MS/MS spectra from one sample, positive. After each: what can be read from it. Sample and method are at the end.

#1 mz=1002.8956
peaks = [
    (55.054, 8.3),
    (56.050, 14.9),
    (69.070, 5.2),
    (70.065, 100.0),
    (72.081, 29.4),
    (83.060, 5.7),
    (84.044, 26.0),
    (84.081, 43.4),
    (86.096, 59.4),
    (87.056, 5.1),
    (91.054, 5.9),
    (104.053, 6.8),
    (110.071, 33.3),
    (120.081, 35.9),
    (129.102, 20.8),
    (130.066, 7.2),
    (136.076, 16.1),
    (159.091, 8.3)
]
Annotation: Fragments with one fitting formula: 159.091 C10H11N2+, 130.066 C9H8N+, 110.071 C5H8N3+, 91.054 C7H7+, 87.056 C3H7N2O+, 86.096 C5H12N+, 84.081 C5H10N+, 84.044 C4H6NO+, 83.060 C4H7N2+, 72.081 C4H10N+, 70.065 C4H8N+, 69.070 C5H9+, 56.050 C3H6N+, 55.054 C4H7+. Retention time: 340 s.

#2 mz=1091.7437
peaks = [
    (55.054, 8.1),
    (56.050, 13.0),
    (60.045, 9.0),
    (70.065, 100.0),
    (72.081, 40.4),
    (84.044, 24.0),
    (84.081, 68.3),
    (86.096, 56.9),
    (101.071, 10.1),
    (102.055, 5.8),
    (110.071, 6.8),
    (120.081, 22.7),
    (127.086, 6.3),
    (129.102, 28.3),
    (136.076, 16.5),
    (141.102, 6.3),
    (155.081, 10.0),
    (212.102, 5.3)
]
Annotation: Fragments with one fitting formula: 155.081 C7H11N2O2+, 141.102 C7H13N2O+, 127.086 C6H11N2O+, 110.071 C5H8N3+, 102.055 C4H8NO2+, 101.071 C4H9N2O+, 86.096 C5H12N+, 84.081 C5H10N+, 84.044 C4H6NO+, 72.081 C4H10N+, 70.065 C4H8N+, 60.045 C2H6NO+, 56.050 C3H6N+, 55.054 C4H7+. Retention time: 332 s.

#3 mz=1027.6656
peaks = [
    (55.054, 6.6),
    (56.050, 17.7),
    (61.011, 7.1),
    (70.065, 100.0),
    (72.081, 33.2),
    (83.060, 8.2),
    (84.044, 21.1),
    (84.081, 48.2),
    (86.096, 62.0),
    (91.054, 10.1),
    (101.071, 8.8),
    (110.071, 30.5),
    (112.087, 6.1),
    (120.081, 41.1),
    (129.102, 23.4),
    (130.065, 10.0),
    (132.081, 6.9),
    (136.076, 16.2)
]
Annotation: Fragments with one fitting formula: 132.081 C9H10N+, 130.065 C9H8N+, 112.087 C5H10N3+, 110.071 C5H8N3+, 101.071 C4H9N2O+, 91.054 C7H7+, 86.096 C5H12N+, 84.081 C5H10N+, 84.044 C4H6NO+, 83.060 C4H7N2+, 72.081 C4H10N+, 70.065 C4H8N+, 56.050 C3H6N+, 55.054 C4H7+. Retention time: 338 s.

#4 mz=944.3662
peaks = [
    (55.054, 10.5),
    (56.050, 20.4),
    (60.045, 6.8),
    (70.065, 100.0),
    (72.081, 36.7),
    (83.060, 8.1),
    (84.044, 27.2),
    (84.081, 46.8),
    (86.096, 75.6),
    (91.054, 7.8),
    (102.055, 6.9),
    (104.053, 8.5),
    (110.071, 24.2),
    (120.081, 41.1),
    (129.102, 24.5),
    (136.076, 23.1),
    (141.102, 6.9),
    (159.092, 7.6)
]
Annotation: Fragments with one fitting formula: 159.092 C10H11N2+, 141.102 C7H13N2O+, 110.071 C5H8N3+, 102.055 C4H8NO2+, 91.054 C7H7+, 86.096 C5H12N+, 84.081 C5H10N+, 84.044 C4H6NO+, 83.060 C4H7N2+, 72.081 C4H10N+, 70.065 C4H8N+, 60.045 C2H6NO+, 56.050 C3H6N+, 55.054 C4H7+. Retention time: 333 s.

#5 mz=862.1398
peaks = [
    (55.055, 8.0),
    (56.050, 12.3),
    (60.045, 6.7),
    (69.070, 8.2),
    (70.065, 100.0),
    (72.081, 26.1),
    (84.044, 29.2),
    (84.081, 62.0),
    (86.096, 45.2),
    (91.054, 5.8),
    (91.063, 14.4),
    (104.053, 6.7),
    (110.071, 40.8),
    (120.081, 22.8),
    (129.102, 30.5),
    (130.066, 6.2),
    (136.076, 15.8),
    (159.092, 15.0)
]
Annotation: Fragments with one fitting formula: 159.092 C10H11N2+, 130.066 C9H8N+, 110.071 C5H8N3+, 91.054 C7H7+, 86.096 C5H12N+, 84.081 C5H10N+, 84.044 C4H6NO+, 72.081 C4H10N+, 70.065 C4H8N+, 69.070 C5H9+, 60.045 C2H6NO+, 56.050 C3H6N+, 55.055 C4H7+. Retention time: 359 s.

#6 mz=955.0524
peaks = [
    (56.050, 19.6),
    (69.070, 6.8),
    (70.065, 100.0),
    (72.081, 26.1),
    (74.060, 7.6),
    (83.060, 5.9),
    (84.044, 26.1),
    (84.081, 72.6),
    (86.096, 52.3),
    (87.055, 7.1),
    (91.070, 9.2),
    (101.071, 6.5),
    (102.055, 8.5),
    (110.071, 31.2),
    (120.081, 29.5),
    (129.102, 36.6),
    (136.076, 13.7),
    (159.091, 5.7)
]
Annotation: Fragments with one fitting formula: 159.091 C10H11N2+, 110.071 C5H8N3+, 102.055 C4H8NO2+, 101.071 C4H9N2O+, 87.055 C3H7N2O+, 86.096 C5H12N+, 84.081 C5H10N+, 84.044 C4H6NO+, 83.060 C4H7N2+, 74.060 C3H8NO+, 72.081 C4H10N+, 70.065 C4H8N+, 69.070 C5H9+, 56.050 C3H6N+. Retention time: 357 s.

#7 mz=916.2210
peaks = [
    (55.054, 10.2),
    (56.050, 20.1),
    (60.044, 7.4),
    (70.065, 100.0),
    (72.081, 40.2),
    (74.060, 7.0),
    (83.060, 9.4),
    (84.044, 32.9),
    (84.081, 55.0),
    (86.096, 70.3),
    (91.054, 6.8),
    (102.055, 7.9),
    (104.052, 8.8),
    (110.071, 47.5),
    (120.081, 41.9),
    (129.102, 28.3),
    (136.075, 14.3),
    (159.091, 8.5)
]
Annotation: Fragments with one fitting formula: 159.091 C10H11N2+, 110.071 C5H8N3+, 102.055 C4H8NO2+, 91.054 C7H7+, 86.096 C5H12N+, 84.081 C5H10N+, 84.044 C4H6NO+, 83.060 C4H7N2+, 74.060 C3H8NO+, 72.081 C4H10N+, 70.065 C4H8N+, 60.044 C2H6NO+, 56.050 C3H6N+, 55.054 C4H7+. Retention time: 333 s.

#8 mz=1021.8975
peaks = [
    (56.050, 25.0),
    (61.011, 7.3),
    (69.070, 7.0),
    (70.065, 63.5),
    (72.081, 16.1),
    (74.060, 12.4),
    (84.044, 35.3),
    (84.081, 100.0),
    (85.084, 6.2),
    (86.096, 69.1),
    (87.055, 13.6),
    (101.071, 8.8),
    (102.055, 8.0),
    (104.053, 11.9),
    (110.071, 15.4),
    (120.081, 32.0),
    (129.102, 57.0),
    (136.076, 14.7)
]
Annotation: Fragments with one fitting formula: 110.071 C5H8N3+, 102.055 C4H8NO2+, 101.071 C4H9N2O+, 87.055 C3H7N2O+, 86.096 C5H12N+, 84.081 C5H10N+, 84.044 C4H6NO+, 74.060 C3H8NO+, 72.081 C4H10N+, 70.065 C4H8N+, 69.070 C5H9+, 56.050 C3H6N+. Retention time: 355 s.

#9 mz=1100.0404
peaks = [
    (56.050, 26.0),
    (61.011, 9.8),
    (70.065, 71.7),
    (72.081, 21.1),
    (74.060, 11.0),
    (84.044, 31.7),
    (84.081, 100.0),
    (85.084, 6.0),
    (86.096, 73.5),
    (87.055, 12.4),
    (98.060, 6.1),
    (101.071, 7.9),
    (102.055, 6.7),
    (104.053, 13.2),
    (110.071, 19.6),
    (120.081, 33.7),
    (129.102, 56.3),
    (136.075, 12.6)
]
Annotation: Fragments with one fitting formula: 110.071 C5H8N3+, 102.055 C4H8NO2+, 101.071 C4H9N2O+, 98.060 C5H8NO+, 87.055 C3H7N2O+, 86.096 C5H12N+, 84.081 C5H10N+, 84.044 C4H6NO+, 74.060 C3H8NO+, 72.081 C4H10N+, 70.065 C4H8N+, 56.050 C3H6N+. Retention time: 336 s.

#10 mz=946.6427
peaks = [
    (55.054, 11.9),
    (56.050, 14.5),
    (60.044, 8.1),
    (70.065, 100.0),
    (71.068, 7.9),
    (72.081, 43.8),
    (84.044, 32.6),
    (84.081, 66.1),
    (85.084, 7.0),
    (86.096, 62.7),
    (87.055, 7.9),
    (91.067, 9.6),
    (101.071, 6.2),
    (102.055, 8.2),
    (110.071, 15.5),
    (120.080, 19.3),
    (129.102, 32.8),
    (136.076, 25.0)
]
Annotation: Fragments with one fitting formula: 110.071 C5H8N3+, 102.055 C4H8NO2+, 101.071 C4H9N2O+, 87.055 C3H7N2O+, 86.096 C5H12N+, 84.081 C5H10N+, 84.044 C4H6NO+, 72.081 C4H10N+, 70.065 C4H8N+, 60.044 C2H6NO+, 56.050 C3H6N+, 55.054 C4H7+. Retention time: 357 s.

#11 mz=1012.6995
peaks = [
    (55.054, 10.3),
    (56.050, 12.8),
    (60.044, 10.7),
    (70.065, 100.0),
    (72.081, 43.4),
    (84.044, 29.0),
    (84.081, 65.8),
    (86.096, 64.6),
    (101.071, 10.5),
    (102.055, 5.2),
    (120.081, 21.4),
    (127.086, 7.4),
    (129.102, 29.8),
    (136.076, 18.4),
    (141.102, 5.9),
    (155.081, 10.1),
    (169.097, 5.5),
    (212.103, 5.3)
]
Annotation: Fragments with one fitting formula: 169.097 C8H13N2O2+, 155.081 C7H11N2O2+, 141.102 C7H13N2O+, 127.086 C6H11N2O+, 102.055 C4H8NO2+, 101.071 C4H9N2O+, 86.096 C5H12N+, 84.081 C5H10N+, 84.044 C4H6NO+, 72.081 C4H10N+, 70.065 C4H8N+, 60.044 C2H6NO+, 56.050 C3H6N+, 55.054 C4H7+. Retention time: 332 s.

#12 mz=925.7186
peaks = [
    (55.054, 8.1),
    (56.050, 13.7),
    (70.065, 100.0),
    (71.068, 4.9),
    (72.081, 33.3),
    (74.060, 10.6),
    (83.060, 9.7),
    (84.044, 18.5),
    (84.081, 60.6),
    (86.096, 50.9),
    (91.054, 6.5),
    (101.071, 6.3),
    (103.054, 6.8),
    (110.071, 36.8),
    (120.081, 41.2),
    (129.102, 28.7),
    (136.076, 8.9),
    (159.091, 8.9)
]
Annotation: Fragments with one fitting formula: 159.091 C10H11N2+, 110.071 C5H8N3+, 103.054 C8H7+, 101.071 C4H9N2O+, 91.054 C7H7+, 86.096 C5H12N+, 84.081 C5H10N+, 84.044 C4H6NO+, 83.060 C4H7N2+, 74.060 C3H8NO+, 72.081 C4H10N+, 70.065 C4H8N+, 56.050 C3H6N+, 55.054 C4H7+. Retention time: 365 s.

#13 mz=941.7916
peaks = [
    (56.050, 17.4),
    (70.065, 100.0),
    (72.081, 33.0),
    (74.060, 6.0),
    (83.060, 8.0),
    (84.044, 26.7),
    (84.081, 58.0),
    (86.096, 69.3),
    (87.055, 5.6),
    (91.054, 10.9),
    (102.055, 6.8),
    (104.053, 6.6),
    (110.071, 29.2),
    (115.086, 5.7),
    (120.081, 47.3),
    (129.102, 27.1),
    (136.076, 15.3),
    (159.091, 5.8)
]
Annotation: Fragments with one fitting formula: 159.091 C10H11N2+, 115.086 C5H11N2O+, 110.071 C5H8N3+, 102.055 C4H8NO2+, 91.054 C7H7+, 87.055 C3H7N2O+, 86.096 C5H12N+, 84.081 C5H10N+, 84.044 C4H6NO+, 83.060 C4H7N2+, 74.060 C3H8NO+, 72.081 C4H10N+, 70.065 C4H8N+, 56.050 C3H6N+. Retention time: 345 s.

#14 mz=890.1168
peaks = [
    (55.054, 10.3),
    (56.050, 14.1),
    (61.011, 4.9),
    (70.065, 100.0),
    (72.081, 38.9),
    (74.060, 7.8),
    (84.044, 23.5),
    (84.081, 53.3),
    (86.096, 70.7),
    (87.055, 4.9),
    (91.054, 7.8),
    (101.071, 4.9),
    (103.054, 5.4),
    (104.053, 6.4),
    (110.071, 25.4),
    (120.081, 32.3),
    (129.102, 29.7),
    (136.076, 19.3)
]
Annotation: Fragments with one fitting formula: 110.071 C5H8N3+, 103.054 C8H7+, 91.054 C7H7+, 86.096 C5H12N+, 84.081 C5H10N+, 84.044 C4H6NO+, 74.060 C3H8NO+, 72.081 C4H10N+, 70.065 C4H8N+, 56.050 C3H6N+, 55.054 C4H7+. Retention time: 334 s.

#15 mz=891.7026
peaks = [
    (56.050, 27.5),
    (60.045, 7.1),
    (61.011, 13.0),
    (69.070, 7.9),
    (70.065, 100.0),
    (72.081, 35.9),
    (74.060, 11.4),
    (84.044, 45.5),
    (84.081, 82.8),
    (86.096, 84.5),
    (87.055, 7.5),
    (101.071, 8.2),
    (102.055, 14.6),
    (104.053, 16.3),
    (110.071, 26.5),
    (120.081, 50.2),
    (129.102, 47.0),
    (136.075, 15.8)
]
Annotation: Fragments with one fitting formula: 110.071 C5H8N3+, 102.055 C4H8NO2+, 101.071 C4H9N2O+, 87.055 C3H7N2O+, 86.096 C5H12N+, 84.081 C5H10N+, 84.044 C4H6NO+, 74.060 C3H8NO+, 72.081 C4H10N+, 70.065 C4H8N+, 69.070 C5H9+, 60.045 C2H6NO+, 56.050 C3H6N+. Retention time: 350 s.

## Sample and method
Species: Mus musculus
Mass spectrometer: Q Exactive
Extract: 70% methanol
Material: liver
Dataset: BAAT knockout mouse metabolome
